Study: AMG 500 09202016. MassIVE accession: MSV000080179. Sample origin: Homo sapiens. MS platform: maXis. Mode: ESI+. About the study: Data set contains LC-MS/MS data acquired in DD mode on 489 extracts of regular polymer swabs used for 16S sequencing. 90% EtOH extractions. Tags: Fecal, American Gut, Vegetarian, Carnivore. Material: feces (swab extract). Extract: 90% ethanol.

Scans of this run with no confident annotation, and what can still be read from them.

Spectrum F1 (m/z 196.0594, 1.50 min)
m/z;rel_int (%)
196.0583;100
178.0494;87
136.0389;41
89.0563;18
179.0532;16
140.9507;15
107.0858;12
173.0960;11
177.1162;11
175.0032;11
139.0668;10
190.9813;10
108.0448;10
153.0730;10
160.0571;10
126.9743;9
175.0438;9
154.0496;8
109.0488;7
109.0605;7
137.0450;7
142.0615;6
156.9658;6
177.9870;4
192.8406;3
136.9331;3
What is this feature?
Tentatively N-Acetyl Mesalazine, CC(=O)Nc1ccc(O)c(C(=O)O)c1 (C9H9NO4, [M+H]+).

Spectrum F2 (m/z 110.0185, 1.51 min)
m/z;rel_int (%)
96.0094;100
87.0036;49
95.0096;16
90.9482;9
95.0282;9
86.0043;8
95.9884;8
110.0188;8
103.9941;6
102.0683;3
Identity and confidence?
Likely magnesium adduct ion: MgC2H7O2Na+. A better scan would help confirm this. (p = 0.75)

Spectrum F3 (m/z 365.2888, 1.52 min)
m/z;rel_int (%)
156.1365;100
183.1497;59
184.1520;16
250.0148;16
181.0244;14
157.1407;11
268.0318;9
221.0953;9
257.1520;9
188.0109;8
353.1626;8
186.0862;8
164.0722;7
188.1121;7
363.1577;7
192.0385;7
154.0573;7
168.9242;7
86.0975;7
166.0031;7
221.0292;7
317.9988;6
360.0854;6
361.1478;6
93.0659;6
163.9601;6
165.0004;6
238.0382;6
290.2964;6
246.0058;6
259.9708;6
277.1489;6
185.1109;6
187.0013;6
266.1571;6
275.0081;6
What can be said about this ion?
Composition C20H37N4O2+; not identified further. A better scan would help confirm this.

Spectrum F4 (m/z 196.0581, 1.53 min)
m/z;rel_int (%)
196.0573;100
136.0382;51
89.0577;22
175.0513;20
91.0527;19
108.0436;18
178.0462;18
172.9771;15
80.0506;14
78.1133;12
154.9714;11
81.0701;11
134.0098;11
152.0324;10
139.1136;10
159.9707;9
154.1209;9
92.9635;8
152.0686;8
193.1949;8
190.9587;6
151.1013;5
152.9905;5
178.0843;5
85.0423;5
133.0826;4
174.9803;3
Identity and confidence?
Mass differences fit H2O to 178.0462, CO2 to 152.0686.

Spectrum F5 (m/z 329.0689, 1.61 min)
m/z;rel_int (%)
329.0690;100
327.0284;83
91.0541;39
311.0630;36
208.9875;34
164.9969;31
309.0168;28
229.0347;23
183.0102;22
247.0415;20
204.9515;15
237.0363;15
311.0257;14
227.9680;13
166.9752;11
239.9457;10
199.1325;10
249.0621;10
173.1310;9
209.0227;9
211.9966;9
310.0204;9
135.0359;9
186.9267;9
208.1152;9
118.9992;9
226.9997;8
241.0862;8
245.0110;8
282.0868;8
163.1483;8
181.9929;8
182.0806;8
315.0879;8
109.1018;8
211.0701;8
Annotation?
Mass differences fit C6H10O4 to 183.0102. Fragments with one fitting formula: 173.1310 C13H17+, 91.0541 C7H7+.

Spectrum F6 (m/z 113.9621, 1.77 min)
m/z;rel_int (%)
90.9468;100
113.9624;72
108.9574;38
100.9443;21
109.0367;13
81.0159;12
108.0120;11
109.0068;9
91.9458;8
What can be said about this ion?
Likely iron adduct ion: FeC2H4NO+. A better scan would help confirm this. (p = 0.85)

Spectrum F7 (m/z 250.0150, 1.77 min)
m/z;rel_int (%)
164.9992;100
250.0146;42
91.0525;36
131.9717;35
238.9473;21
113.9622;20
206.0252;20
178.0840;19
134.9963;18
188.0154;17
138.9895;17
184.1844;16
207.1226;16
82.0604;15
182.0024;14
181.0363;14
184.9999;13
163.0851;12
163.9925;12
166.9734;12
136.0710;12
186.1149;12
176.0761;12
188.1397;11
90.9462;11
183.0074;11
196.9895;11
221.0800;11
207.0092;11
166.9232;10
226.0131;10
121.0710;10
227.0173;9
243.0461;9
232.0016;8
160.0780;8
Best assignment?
Mass differences fit HNCO to 207.0092, CO2 to 206.0252.

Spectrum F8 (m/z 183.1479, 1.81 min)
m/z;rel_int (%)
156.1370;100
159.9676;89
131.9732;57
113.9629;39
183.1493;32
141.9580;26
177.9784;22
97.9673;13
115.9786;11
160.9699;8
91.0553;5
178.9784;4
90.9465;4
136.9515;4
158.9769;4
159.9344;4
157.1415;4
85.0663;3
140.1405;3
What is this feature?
Likely formula C10H18N2O ([M+H]+, ion C10H19N2O+). Some main peaks are unassigned, so the spectrum may be mixed.

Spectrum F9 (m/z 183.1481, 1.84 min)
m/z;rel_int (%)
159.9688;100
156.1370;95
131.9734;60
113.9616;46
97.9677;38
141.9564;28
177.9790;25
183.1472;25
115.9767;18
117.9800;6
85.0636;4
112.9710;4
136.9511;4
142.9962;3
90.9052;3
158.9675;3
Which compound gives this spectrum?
Likely formula C10H18N2O ([M+H]+, ion C10H19N2O+). Some main peaks are unassigned, so the spectrum may be mixed.

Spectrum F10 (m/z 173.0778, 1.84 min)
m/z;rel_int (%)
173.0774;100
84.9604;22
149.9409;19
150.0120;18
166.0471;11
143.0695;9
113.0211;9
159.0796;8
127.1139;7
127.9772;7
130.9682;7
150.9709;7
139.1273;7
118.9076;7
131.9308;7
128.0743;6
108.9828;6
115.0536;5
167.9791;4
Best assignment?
Tentative composition C6H14NaO4+. This ion alone may not settle the call.

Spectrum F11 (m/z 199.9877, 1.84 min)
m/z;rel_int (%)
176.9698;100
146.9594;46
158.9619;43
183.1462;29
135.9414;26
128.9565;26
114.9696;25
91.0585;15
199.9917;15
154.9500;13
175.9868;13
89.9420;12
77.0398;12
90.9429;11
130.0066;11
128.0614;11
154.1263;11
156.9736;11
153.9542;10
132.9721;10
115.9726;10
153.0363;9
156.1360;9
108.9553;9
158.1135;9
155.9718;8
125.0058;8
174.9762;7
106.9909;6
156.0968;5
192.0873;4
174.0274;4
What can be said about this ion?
Reads as inorganic or metal-containing ion. A better scan would help confirm this. (p = 0.78)

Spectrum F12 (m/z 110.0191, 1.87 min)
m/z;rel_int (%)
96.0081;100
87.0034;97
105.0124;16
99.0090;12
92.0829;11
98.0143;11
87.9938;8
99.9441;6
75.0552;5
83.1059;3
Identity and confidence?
Unassigned.

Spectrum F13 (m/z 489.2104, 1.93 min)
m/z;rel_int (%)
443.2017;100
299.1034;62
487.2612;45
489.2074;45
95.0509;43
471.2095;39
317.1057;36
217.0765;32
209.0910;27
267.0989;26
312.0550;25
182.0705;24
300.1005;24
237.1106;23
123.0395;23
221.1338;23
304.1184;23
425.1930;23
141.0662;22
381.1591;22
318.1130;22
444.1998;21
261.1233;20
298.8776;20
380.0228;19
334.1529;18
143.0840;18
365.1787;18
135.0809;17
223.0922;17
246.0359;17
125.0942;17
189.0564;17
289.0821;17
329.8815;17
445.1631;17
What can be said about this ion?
Mass differences fit CH2O2 to 443.2017, CH2O2 + H2O to 425.1930. Fragments with one fitting formula: 143.0840 C11H11+.

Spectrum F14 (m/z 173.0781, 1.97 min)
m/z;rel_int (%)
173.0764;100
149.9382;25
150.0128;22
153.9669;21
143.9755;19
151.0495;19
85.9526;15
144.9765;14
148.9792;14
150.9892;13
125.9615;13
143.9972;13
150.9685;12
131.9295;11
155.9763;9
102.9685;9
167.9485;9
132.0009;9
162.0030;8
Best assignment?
Tentative composition C6H14NaO4+. This ion alone may not settle the call. Some main peaks are unassigned, so the spectrum may be mixed.

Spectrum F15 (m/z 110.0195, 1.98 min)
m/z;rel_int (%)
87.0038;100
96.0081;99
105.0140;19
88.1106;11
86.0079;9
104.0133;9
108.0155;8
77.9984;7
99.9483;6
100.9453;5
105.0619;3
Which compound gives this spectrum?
Unassigned.

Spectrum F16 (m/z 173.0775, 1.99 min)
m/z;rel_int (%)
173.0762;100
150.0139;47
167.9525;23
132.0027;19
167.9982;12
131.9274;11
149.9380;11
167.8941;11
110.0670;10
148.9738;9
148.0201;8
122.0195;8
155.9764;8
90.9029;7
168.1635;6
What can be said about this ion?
Composition C6H14NaO4+; not identified further. This ion alone may not settle the call. Some main peaks are unassigned, so the spectrum may be mixed.
